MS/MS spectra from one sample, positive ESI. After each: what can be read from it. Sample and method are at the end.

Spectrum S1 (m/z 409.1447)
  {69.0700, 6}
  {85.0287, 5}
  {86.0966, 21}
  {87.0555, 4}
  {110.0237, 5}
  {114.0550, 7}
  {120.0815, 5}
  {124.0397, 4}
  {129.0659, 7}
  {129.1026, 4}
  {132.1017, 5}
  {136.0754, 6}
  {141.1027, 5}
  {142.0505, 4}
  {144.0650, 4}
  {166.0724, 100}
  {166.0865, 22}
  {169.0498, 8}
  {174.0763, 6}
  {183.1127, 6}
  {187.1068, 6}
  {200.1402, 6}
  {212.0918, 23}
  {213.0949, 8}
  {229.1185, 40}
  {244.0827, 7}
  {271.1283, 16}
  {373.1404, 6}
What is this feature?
Low-mass fragments fit 166.0865 C9H12NO2+, 166.0724 C6H8N5O+, 141.1027 C7H13N2O+, 132.1017 C6H14NO2+, 129.0659 C5H9N2O2+, 114.0550 C5H8NO2+, 86.0966 C5H12N+, 69.0700 C5H9+. Eluted at 0.7 min.

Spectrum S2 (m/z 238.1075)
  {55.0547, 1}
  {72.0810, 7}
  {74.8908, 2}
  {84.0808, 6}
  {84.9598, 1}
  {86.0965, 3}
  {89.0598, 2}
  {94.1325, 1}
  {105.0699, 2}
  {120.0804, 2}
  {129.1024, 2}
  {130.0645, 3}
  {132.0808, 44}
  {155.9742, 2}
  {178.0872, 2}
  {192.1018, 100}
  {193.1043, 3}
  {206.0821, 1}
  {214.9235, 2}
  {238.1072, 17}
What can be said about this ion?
Tentatively 2-[(2-methoxyacetyl)amino]-3-phenylpropanoic acid, COCC(=O)NC(Cc1ccccc1)C(=O)O or a related isomer (C12H15NO4, [M+H]+). Class: Carboxylic acids and derivatives. (p = 0.50). Eluted at 0.8 min.
Candidates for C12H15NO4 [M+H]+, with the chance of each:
2-[(2-methoxyacetyl)amino]-3-phenylpropanoic acid, COCC(=O)NC(Cc1ccccc1)C(=O)O (0.33)
N-lactoyl-phenylalanine, CC(O)C(=O)NC(Cc1ccccc1)C(=O)O (0.05)
something else (0.62)
Fragment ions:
m/z 72.0810 C4H10N+
m/z 84.0808 C5H10N+
m/z 132.0808 C9H10N+
m/z 192.1018 C11H14NO2+ (loss of CH2O2)
m/z 238.1072 C12H16NO4+ precursor

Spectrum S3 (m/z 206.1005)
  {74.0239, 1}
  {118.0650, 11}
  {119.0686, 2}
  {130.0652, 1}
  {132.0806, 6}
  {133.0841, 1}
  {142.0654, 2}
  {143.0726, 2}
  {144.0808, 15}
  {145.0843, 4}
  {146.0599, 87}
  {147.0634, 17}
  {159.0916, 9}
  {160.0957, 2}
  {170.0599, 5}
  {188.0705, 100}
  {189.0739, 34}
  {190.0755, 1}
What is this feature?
[M+H]+ of C11H12N2O2, probably Tryptophan, NC(Cc1c[nH]c2ccccc12)C(=O)O. The selected precursor is its M+1 isotope peak. (p = 0.78). Eluted at 0.8 min.

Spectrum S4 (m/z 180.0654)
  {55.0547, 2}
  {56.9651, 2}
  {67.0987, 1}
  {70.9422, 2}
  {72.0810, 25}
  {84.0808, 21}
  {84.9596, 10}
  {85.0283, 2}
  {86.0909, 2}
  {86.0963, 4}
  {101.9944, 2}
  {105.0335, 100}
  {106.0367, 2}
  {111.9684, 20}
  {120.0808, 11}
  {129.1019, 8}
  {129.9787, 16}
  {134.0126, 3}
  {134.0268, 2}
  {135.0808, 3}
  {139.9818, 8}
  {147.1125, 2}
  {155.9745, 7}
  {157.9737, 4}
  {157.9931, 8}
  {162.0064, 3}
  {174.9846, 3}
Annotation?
Tentatively Hippuric acid, O=C(O)CNC(=O)c1ccccc1 or a related isomer (C9H9NO3, [M+H]+). A better scan would help confirm this. (p = 0.51). Eluted at 1.3 min.
Candidates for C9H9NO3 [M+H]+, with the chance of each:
Hippuric acid, O=C(O)CNC(=O)c1ccccc1 (0.30)
O=C(O)CNC=C1C=CC=CC1=O (0.05)
something else (0.65)
Fragment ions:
m/z 105.0335 C7H5O+ (loss of C2H5NO2)

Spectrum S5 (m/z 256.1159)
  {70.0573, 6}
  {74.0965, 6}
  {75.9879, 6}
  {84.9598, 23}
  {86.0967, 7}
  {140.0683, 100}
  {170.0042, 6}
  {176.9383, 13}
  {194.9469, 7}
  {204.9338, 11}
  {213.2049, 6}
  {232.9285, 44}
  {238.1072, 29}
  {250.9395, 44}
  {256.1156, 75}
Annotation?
Best ion formula, uncertain: C10H19NNaO5+. Another ion of the same compound would help confirm this. Eluted at 1.4 min.

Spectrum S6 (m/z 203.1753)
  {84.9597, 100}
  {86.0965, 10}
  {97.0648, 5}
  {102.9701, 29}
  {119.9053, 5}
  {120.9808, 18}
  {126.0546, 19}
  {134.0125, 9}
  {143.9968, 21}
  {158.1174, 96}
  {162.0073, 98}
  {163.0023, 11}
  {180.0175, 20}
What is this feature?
Precursor loses C2H7N to 158.1174. Low-mass fragments fit 158.1174 C8H16NO2+, 86.0965 C5H12N+. Eluted at 1.8 min.

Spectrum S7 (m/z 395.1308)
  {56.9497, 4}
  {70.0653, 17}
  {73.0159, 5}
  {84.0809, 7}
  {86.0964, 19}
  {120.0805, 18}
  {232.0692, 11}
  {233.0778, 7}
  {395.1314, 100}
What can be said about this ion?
Precursor loses C6H10O5 to 233.0778. Low-mass fragments fit 120.0805 C8H10N+, 86.0964 C5H12N+, 84.0809 C5H10N+, 70.0653 C4H8N+. Eluted at 2.0 min.

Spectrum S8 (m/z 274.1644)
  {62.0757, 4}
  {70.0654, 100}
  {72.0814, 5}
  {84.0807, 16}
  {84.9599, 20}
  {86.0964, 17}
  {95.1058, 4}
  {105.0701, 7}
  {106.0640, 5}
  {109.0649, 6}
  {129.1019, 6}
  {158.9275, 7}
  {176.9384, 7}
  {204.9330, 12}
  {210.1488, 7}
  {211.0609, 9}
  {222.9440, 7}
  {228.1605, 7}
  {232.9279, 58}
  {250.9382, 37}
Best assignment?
Low-mass fragments fit 129.1019 C6H13N2O+, 109.0649 C7H9O+, 105.0701 C8H9+, 86.0964 C5H12N+, 84.0807 C5H10N+, 72.0814 C4H10N+, 70.0654 C4H8N+. Eluted at 2.2 min.

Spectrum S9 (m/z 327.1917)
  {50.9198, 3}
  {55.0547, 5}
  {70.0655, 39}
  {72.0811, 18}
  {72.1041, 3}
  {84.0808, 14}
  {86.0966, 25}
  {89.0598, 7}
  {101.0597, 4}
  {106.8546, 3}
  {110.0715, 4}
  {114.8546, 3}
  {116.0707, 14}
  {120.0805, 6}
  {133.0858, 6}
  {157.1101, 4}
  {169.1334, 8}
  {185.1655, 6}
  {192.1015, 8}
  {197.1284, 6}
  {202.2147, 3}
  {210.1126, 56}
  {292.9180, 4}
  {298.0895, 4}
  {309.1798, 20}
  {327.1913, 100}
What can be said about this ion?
C16H27N2O5+; most likely C16H26N2O5 as [M+H]+. No structure assigned. Class: Carboxylic acids and derivatives. (p = 0.70). Eluted at 2.3 min.
Fragment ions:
m/z 55.0547 C4H7+
m/z 70.0655 C4H8N+
m/z 72.0811 C4H10N+
m/z 84.0808 C5H10N+
m/z 86.0966 C5H12N+
m/z 89.0598 C4H9O2+
m/z 101.0597 C5H9O2+
m/z 116.0707 C5H10NO2+
m/z 120.0805 C8H10N+
m/z 133.0858 C6H13O3+
m/z 169.1334 C9H17N2O+
m/z 185.1655 C10H21N2O+
m/z 192.1015 C11H14NO2+
m/z 197.1284 C10H17N2O2+
m/z 210.1126 C11H16NO3+
m/z 309.1798 C16H25N2O4+ (loss of H2O)
m/z 327.1913 C16H27N2O5+ precursor

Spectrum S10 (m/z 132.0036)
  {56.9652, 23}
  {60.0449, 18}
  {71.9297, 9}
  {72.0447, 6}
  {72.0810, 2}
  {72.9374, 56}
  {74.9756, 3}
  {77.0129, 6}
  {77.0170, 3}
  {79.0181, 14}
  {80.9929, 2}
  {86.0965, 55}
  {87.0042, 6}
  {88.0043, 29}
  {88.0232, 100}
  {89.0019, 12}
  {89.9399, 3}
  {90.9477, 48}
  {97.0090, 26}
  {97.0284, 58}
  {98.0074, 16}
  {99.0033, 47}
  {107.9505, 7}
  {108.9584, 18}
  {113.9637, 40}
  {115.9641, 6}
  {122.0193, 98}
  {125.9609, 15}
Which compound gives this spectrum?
No annotation. Eluted at 2.4 min.

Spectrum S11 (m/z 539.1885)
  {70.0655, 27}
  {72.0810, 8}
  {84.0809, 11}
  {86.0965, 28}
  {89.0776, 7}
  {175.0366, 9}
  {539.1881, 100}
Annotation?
Low-mass fragments fit 86.0965 C5H12N+, 84.0809 C5H10N+, 72.0810 C4H10N+, 70.0655 C4H8N+. Eluted at 2.7 min.

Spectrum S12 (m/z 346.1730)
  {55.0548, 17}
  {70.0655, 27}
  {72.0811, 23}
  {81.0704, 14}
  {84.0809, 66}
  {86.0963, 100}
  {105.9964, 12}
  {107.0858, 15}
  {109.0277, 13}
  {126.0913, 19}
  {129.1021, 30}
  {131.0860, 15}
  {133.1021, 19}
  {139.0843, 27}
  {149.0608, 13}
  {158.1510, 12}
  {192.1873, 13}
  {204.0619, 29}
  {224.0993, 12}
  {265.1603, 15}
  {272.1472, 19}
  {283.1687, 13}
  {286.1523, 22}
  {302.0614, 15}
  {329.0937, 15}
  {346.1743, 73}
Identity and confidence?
Precursor loses C2H4O2 to 286.1523. Low-mass fragments fit 131.0860 C10H11+, 129.1021 C6H13N2O+, 126.0913 C7H12NO+, 107.0858 C8H11+, 86.0963 C5H12N+, 84.0809 C5H10N+, 81.0704 C6H9+, 72.0811 C4H10N+, 70.0655 C4H8N+, 55.0548 C4H7+. Eluted at 2.9 min.

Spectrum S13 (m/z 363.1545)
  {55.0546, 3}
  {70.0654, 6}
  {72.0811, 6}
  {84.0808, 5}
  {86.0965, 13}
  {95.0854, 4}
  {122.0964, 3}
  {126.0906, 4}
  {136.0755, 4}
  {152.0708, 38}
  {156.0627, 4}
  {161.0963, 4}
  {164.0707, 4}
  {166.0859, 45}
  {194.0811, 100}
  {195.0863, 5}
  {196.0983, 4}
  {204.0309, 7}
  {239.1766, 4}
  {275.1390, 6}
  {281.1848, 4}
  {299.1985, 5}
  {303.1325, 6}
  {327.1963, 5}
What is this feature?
Best ion formula, uncertain: C18H23N2O6+. (p = 0.50). Eluted at 2.9 min.
Fragment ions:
m/z 70.0654 C4H8N+
m/z 72.0811 C4H10N+
m/z 84.0808 C5H10N+
m/z 86.0965 C5H12N+
m/z 136.0755 C8H10NO+
m/z 152.0708 C8H10NO2+
m/z 164.0707 C9H10NO2+
m/z 166.0859 C9H12NO2+
m/z 194.0811 C10H12NO3+
m/z 275.1390 C15H19N2O3+ (loss of C3H4O3)
m/z 303.1325 C16H19N2O4+ (loss of C2H4O2)

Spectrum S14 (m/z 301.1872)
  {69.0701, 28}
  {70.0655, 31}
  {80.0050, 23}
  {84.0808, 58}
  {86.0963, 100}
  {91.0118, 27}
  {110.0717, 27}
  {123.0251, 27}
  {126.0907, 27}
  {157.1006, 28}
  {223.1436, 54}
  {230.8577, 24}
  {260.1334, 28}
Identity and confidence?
Formula candidates: C13H25N4O4+ (67% of fragment height). Low-mass fragments fit 86.0963 C5H12N+, 84.0808 C5H10N+, 70.0655 C4H8N+, 69.0701 C5H9+. Eluted at 3.0 min.

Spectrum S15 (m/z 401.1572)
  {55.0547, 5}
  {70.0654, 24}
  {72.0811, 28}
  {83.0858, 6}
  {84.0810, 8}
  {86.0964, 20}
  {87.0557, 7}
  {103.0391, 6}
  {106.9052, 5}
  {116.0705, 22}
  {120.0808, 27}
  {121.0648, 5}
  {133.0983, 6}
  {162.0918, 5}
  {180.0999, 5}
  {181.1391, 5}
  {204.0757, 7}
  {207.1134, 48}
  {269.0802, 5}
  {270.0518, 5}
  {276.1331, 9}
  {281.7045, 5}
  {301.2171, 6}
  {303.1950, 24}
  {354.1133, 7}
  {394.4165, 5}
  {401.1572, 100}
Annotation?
Low-mass fragments fit 121.0648 C8H9O+, 120.0808 C8H10N+, 116.0705 C5H10NO2+, 103.0391 C4H7O3+, 87.0557 C3H7N2O+, 86.0964 C5H12N+, 84.0810 C5H10N+, 83.0858 C6H11+, 72.0811 C4H10N+, 70.0654 C4H8N+, 55.0547 C4H7+. Eluted at 3.1 min.

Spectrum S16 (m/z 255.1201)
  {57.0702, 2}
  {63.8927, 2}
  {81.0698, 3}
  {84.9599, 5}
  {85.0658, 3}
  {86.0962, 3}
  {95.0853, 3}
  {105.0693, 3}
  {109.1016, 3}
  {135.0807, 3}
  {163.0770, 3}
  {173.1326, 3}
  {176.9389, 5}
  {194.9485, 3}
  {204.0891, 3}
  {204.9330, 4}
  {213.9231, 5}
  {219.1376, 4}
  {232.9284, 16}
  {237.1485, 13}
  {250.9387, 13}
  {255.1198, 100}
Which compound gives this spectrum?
Reads as inorganic or metal-containing ion. A better scan would help confirm this. (p = 0.78). Eluted at 3.2 min.

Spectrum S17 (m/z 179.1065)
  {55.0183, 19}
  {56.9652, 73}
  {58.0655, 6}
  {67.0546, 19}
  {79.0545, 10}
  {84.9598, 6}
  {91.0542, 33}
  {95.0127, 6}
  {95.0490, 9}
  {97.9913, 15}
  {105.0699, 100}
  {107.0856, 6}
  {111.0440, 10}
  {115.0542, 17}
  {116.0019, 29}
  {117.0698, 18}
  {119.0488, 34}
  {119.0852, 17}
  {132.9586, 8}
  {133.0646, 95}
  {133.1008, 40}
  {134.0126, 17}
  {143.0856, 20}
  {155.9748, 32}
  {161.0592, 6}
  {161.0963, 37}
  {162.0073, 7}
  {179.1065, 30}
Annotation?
C11H15O2+; most likely C11H14O2 as [M+H]+. No structure assigned. (p = 0.86). Eluted at 3.2 min.
Fragment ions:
m/z 55.0183 C3H3O+
m/z 67.0546 C5H7+
m/z 79.0545 C6H7+
m/z 91.0542 C7H7+ (loss of C4H8O2)
m/z 95.0127 C5H3O2+ (loss of C6H12)
m/z 95.0490 C6H7O+ (loss of C5H8O)
m/z 105.0699 C8H9+ (loss of C3H6O2)
m/z 107.0856 C8H11+ (loss of C3H4O2)
m/z 111.0440 C6H7O2+ (loss of C5H8)
m/z 115.0542 C9H7+ (loss of C2H8O2)
m/z 117.0698 C9H9+ (loss of C2H6O2)
m/z 119.0488 C8H7O+ (loss of C3H8O)
m/z 119.0852 C9H11+ (loss of C2H4O2)
m/z 133.0646 C9H9O+ (loss of C2H6O)
m/z 133.1008 C10H13+ (loss of CH2O2)
m/z 143.0856 C11H11+ (loss of 2 H2O)
m/z 161.0963 C11H13O+ (loss of H2O)
m/z 179.1065 C11H15O2+ precursor

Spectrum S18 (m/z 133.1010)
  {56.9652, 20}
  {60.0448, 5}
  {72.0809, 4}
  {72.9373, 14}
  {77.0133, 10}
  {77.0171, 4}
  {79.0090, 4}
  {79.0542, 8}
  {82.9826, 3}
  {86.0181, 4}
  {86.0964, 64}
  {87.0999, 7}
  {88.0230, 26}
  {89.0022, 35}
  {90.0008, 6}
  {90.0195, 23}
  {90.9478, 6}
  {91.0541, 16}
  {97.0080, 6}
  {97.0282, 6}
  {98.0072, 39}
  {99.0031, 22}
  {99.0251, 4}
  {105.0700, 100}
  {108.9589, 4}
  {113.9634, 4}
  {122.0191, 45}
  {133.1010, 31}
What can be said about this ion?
Precursor loses C2H4 to 105.0700, C3H6 to 91.0541. Low-mass fragments fit 105.0700 C8H9+, 91.0541 C7H7+, 79.0542 C6H7+. Eluted at 3.2 min.

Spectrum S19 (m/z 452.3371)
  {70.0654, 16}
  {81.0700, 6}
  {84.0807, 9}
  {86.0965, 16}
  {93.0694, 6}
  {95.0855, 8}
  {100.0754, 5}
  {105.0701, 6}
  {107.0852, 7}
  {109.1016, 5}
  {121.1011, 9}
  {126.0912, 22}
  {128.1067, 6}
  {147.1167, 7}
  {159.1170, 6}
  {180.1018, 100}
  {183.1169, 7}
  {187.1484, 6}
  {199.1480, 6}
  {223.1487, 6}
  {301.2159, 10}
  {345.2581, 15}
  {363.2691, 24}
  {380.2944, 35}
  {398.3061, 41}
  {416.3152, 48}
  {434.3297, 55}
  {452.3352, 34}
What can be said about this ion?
C26H46NO5+; most likely C26H45NO5 as [M+H]+. No structure assigned. (p = 0.71). Eluted at 3.4 min.
Fragment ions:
m/z 70.0654 C4H8N+
m/z 81.0700 C6H9+
m/z 84.0807 C5H10N+
m/z 86.0965 C5H12N+
m/z 93.0694 C7H9+
m/z 95.0855 C7H11+
m/z 100.0754 C5H10NO+
m/z 105.0701 C8H9+
m/z 107.0852 C8H11+
m/z 109.1016 C8H13+
m/z 121.1011 C9H13+
m/z 126.0912 C7H12NO+
m/z 128.1067 C7H14NO+
m/z 147.1167 C11H15+
m/z 159.1170 C12H15+
m/z 180.1018 C10H14NO2+
m/z 183.1169 C14H15+
m/z 187.1484 C14H19+
m/z 199.1480 C15H19+
m/z 223.1487 C17H19+
m/z 363.2691 C26H35O+ (loss of H11NO4)
m/z 380.2944 C26H38NO+ (loss of H8O4)
m/z 398.3061 C26H40NO2+ (loss of 3 H2O)
m/z 416.3152 C26H42NO3+ (loss of 2 H2O)
m/z 452.3352 C26H46NO5+ precursor

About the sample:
Sample origin: Rattus norvegicus
Acquired on: maXis
Sample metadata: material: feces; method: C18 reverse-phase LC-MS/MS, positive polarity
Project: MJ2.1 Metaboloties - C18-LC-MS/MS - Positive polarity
